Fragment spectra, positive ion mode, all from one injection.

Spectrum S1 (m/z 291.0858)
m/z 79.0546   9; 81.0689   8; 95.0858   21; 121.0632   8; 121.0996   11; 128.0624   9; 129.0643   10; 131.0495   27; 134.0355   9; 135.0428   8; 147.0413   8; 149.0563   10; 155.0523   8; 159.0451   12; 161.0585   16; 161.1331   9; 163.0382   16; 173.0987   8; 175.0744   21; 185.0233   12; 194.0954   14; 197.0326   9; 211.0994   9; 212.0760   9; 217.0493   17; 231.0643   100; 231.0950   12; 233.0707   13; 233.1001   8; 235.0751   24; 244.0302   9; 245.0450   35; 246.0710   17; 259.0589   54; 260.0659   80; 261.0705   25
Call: Best ion formula, uncertain: C15H15O6+. RT 897 s.

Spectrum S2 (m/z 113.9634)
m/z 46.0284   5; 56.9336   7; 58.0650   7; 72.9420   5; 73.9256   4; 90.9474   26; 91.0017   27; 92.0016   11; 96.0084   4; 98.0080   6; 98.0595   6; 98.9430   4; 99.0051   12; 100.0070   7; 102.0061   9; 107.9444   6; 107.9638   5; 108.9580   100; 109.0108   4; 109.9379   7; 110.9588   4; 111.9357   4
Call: Reads as inorganic or metal-containing ion. Estimated probability 0.80. RT 902 s.

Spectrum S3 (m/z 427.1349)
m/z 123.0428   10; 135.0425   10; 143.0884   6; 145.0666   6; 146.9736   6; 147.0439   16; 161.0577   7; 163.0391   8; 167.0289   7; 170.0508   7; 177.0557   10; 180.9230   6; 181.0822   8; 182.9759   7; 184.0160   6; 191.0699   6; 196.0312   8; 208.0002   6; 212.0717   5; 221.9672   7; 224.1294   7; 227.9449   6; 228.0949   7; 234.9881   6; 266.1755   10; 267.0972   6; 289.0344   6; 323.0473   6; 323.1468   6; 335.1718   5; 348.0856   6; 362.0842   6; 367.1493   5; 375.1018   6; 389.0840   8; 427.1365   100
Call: Composition C21H24NaO8+; not identified further. This ion alone may not settle the call. RT 910 s.

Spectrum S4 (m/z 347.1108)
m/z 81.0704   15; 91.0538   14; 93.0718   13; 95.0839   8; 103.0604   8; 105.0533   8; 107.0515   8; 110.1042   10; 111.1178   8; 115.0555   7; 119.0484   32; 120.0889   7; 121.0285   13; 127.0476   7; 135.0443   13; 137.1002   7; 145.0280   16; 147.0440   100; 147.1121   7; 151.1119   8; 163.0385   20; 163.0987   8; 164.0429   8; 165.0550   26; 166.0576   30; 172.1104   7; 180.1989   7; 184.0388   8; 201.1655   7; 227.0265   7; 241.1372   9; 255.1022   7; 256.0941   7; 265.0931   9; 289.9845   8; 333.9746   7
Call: Best ion formula, uncertain: C18H19O7+. Estimated probability 0.81. RT 913 s.
Peaks:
  81.0704 C6H9+
  91.0538 C7H7+
  119.0484 C8H7O+
  121.0285 C7H5O2+
  135.0443 C8H7O2+
  145.0280 C9H5O2+
  147.0440 C9H7O2+
  151.1119 C10H15O+ (C8H4O6 lost)
  163.0385 C9H7O3+ (C9H12O4 lost)
  165.0550 C9H9O3+ (C9H10O4 lost)
  255.1022 C16H15O3+ (C2H4O4 lost)

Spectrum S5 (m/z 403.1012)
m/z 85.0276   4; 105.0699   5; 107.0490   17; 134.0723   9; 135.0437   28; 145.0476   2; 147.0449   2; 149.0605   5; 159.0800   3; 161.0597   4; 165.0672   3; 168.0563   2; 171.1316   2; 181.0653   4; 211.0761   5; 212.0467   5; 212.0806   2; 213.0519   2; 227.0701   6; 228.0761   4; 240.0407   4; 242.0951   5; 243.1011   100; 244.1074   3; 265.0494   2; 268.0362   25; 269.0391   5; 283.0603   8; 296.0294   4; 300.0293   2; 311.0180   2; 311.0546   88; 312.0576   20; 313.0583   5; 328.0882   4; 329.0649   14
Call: Ion C20H19O9+, likely [M+H]+ of C20H18O9; structure open. Estimated probability 0.88. RT 916 s.
Peaks:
  105.0699 C8H9+
  107.0490 C7H7O+
  135.0437 C8H7O2+
  149.0605 C9H9O2+
  181.0653 C13H9O+
  211.0761 C14H11O2+ (C6H8O7 lost)
  227.0701 C14H11O3+ (C6H8O6 lost)
  243.1011 C15H15O3+ (C5H4O6 lost)
  268.0362 C15H8O5+•
  283.0603 C16H11O5+ (C4H8O4 lost)
  311.0546 C17H11O6+ (C3H8O3 lost)
  329.0649 C17H13O7+ (C3H6O2 lost)

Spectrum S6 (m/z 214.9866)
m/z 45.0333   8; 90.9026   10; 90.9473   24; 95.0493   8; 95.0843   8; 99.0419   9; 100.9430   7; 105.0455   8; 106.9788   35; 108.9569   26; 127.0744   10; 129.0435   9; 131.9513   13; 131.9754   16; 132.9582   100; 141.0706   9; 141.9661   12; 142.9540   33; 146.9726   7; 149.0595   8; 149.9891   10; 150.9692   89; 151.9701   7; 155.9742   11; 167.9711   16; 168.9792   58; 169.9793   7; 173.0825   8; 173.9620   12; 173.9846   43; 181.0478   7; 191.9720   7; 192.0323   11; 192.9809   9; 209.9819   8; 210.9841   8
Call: Reads as inorganic or metal-containing ion. Estimated probability 0.80. RT 917 s.

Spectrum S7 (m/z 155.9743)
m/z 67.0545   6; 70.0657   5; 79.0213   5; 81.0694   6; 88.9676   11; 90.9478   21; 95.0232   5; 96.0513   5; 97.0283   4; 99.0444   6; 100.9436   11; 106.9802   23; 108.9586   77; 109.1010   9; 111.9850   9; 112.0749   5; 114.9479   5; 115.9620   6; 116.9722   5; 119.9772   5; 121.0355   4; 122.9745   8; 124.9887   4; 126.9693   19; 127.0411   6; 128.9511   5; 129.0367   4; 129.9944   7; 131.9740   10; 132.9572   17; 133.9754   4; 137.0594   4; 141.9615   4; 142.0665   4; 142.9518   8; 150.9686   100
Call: Reads as inorganic or metal-containing ion. Estimated probability 0.80. RT 920 s.

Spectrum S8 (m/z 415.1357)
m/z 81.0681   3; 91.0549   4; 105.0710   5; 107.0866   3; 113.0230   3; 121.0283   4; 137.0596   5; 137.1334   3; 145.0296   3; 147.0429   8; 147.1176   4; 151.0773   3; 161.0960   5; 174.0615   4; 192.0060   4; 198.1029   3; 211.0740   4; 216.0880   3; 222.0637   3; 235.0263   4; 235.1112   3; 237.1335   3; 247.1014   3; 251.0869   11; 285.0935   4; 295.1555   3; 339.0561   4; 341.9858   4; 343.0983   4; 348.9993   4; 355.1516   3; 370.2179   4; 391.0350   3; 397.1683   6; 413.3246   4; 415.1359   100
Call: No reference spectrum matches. Formula: undetermined. Small ions: 113.0230 C5H5O3+. RT 921 s.

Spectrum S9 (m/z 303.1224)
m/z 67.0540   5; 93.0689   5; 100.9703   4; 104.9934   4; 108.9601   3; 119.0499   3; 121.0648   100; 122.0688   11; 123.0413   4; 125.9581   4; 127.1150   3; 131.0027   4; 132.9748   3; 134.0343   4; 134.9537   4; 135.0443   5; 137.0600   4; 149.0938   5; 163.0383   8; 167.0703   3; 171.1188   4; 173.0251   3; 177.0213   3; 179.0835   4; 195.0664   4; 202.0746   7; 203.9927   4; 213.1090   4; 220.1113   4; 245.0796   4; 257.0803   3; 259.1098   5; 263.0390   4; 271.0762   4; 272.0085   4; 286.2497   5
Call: Ion C17H19O5+, likely [M+H]+ of C17H18O5; structure open. Estimated probability 0.78. RT 929 s.
Peaks:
  67.0540 C5H7+
  121.0648 C8H9O+ (C9H10O4 lost)
  135.0443 C8H7O2+ (C9H12O3 lost)
  163.0383 C9H7O3+ (C8H12O2 lost)

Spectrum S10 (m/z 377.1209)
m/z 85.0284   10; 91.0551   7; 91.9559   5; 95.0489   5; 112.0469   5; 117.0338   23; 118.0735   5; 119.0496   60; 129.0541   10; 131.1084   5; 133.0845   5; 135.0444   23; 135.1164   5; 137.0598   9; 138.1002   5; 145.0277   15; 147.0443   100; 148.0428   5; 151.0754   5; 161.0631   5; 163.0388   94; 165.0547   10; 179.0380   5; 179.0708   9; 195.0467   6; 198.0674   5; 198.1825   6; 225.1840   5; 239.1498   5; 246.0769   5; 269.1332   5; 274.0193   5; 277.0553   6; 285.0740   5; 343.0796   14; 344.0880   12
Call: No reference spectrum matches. Formula: undetermined. Small ions: 137.0598 C8H9O2+, 95.0489 C6H7O+, 85.0284 C4H5O2+. RT 933 s.

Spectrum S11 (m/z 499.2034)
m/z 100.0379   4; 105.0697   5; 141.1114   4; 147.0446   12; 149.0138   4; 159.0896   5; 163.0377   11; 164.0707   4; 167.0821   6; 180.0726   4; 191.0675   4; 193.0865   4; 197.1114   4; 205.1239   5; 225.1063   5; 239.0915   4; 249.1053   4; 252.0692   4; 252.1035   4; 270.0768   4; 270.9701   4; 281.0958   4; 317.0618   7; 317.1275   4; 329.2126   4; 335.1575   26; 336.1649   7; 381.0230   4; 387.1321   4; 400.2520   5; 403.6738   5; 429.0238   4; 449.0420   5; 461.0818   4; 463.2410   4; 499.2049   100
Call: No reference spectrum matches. Formula: undetermined. Small ions: 167.0821 C8H11N2O2+, 105.0697 C8H9+. RT 934 s.

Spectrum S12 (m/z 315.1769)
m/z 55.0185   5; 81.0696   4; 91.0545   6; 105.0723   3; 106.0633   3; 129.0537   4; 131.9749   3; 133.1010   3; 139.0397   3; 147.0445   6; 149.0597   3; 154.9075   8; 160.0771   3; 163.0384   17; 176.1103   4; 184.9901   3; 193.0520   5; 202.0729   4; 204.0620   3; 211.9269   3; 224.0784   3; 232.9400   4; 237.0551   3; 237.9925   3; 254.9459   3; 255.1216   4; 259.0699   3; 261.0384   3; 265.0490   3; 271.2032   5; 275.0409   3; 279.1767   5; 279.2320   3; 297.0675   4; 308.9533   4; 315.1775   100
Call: Best ion formula, uncertain: C14H28NaO6+. RT 940 s.

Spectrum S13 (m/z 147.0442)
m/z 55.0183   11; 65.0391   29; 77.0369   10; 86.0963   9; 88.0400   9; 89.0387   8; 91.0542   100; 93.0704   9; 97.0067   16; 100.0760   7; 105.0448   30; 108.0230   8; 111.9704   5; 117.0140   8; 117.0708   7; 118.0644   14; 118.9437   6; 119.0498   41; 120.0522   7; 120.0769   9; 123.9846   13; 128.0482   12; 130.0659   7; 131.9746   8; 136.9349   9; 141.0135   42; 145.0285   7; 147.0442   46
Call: Best ion formula, uncertain: C9H7O2+. Possibly formed in the source. Estimated probability 0.90. RT 955 s.
Peaks:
  55.0183 C3H3O+ (C6H4O lost)
  65.0391 C5H5+ (C4H2O2 lost)
  89.0387 C7H5+ (C2H2O2 lost)
  91.0542 C7H7+ (C2O2 lost)
  119.0498 C8H7O+ (CO lost)
  147.0442 C9H7O2+ precursor

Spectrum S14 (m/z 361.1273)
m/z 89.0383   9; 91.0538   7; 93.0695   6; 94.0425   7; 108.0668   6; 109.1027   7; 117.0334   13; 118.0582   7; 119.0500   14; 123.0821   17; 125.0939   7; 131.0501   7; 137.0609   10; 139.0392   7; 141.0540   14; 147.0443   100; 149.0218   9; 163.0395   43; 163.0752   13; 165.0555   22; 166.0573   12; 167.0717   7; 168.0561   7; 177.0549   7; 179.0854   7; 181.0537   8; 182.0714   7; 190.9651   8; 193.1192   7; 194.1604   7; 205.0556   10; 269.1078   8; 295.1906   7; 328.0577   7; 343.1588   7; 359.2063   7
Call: Ion C19H21O7+, likely [M+H]+ of C19H20O7; structure open. Estimated probability 0.73. RT 959 s.
Possible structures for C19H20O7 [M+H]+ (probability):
  Luzonial B, C=C(C=O)C1CC(OC(=O)C=Cc2ccc(O)cc2)C2(O)COC(O)C12: 0.20
  other: 0.80
Peaks:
  89.0383 C7H5+
  91.0538 C7H7+
  93.0695 C7H9+
  117.0334 C8H5O+
  119.0500 C8H7O+
  131.0501 C9H7O+
  139.0392 C7H7O3+
  141.0540 C7H9O3+
  147.0443 C9H7O2+
  163.0395 C9H7O3+ (C10H14O4 lost)
  163.0752 C10H11O2+ (C9H10O5 lost)
  165.0555 C9H9O3+ (C10H12O4 lost)
  177.0549 C10H9O3+ (C9H12O4 lost)
  179.0854 C14H11+ (C5H10O7 lost)

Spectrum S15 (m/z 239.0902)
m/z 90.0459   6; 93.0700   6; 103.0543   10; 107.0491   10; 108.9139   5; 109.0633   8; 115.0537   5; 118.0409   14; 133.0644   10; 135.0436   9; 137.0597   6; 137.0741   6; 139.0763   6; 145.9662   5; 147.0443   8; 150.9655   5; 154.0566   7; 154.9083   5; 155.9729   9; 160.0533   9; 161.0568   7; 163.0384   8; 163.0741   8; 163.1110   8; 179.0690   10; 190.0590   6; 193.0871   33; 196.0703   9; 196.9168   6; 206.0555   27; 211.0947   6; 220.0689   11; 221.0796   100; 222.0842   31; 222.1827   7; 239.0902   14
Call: Composition C12H15O5+; not identified further. RT 960 s.

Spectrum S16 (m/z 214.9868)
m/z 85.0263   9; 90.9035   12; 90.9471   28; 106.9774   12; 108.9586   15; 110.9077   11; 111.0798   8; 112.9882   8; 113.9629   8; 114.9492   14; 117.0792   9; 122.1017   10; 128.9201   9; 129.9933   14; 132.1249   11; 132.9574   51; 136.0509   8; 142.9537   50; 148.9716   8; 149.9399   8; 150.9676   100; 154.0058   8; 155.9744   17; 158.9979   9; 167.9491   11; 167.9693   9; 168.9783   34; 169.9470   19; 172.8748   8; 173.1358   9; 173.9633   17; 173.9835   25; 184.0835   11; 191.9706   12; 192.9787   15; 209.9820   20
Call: Reads as inorganic or metal-containing ion. Estimated probability 0.80. RT 961 s.

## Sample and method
Organism: Stereospermum acuminatissimum
Study design: Dereplication of iridoid-type compounds in an extract of Stereospermum acuminatissimum using GNPS molecular networking.
Data set: extraction of irridoids from stereospermum genus.
MassIVE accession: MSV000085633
